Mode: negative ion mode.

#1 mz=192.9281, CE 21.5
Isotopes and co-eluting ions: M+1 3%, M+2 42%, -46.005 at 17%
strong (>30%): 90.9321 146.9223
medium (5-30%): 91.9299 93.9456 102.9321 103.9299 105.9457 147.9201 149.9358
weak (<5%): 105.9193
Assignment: Likely inorganic or metal-containing ion. (p = 0.80). Observed at 3.3 min.

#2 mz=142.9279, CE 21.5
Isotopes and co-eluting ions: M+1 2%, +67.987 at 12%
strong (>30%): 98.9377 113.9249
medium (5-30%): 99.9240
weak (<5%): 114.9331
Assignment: Likely inorganic or metal-containing ion. (p = 0.80). Observed at 3.3 min.

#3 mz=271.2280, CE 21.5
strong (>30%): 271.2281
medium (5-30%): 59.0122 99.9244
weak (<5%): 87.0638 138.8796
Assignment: Ion formula probably C16H31O3-. Observed at 3.3 min.

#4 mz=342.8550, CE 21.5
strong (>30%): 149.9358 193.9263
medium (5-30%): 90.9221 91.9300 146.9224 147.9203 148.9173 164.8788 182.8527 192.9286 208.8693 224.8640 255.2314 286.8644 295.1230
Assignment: Likely inorganic or metal-containing ion. (p = 0.80). Observed at 3.3 min.

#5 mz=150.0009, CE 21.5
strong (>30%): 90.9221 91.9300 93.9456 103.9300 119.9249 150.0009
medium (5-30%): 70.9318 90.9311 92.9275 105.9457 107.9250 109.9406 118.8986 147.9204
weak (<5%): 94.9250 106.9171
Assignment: Likely inorganic or metal-containing ion. (p = 0.80) The spectrum may be mixed. Observed at 3.3 min.

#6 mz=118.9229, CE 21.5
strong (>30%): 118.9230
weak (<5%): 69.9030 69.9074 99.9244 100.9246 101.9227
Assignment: Likely inorganic or metal-containing ion. (p = 0.80). Observed at 3.3 min.

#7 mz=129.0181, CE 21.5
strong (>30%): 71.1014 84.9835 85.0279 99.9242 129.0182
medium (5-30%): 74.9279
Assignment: Likely inorganic or metal-containing ion. This scan alone may not settle the call. (p = 0.78) The spectrum may be mixed. Observed at 3.3 min.

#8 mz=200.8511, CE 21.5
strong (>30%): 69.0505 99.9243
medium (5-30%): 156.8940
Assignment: Likely inorganic or metal-containing ion. (p = 0.80) The spectrum may be mixed. Observed at 3.3 min.

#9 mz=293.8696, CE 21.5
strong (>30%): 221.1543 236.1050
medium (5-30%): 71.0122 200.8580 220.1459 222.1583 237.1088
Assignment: Likely inorganic or metal-containing ion. This scan alone may not settle the call. (p = 0.78) The spectrum may be mixed. Observed at 3.3 min.

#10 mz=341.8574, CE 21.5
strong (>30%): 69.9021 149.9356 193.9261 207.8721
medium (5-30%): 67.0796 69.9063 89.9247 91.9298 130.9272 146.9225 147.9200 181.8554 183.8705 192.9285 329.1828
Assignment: Likely inorganic or metal-containing ion. (p = 0.80). Observed at 3.3 min.

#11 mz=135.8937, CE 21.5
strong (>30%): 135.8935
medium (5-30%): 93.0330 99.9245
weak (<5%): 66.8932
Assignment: Likely inorganic or metal-containing ion. This scan alone may not settle the call. (p = 0.78). Observed at 3.3 min.

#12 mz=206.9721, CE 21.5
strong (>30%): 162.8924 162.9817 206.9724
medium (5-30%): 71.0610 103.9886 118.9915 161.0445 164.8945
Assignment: Likely inorganic or metal-containing ion. (p = 0.80). Observed at 3.3 min.

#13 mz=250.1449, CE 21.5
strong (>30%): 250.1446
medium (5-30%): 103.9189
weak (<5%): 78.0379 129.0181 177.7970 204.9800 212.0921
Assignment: Likely inorganic or metal-containing ion. This scan alone may not settle the call. (p = 0.78). Observed at 3.3 min.

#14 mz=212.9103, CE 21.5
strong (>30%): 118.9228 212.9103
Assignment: Likely inorganic or metal-containing ion. (p = 0.80). Observed at 3.3 min.

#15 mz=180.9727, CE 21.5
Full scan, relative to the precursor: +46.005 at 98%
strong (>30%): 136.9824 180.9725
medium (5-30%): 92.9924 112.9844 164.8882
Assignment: Likely inorganic or metal-containing ion. (p = 0.80). Observed at 3.3 min.

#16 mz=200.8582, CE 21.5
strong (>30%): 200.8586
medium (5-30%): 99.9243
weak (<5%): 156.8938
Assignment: Likely inorganic or metal-containing ion. This scan alone may not settle the call. (p = 0.78). Observed at 3.3 min.

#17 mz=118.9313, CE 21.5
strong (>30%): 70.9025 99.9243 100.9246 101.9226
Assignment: Likely inorganic or metal-containing ion. (p = 0.80) The spectrum may be mixed. Observed at 3.3 min.

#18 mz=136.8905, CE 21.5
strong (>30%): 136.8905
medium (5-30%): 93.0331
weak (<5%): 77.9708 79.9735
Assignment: Likely inorganic or metal-containing ion. This scan alone may not settle the call. (p = 0.78). Observed at 3.3 min.

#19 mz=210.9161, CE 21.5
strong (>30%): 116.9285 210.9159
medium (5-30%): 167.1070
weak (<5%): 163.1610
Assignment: Likely inorganic or metal-containing ion. This scan alone may not settle the call. (p = 0.78). Observed at 3.3 min.

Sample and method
Organism or sample type: Solanum lycopersicum
Mass spectrometer: Thermo Q Exactive Plus Orbitrap
Study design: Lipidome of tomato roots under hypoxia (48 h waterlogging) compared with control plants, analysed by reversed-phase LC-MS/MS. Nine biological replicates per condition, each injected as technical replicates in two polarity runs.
Run details: strain: Moneymaker; material: roots; extract: isopropanol/chloroform/methanol lipid extraction; treatment: hypoxia (48 h waterlogging); method: C30 reversed phase, negative mode
Project: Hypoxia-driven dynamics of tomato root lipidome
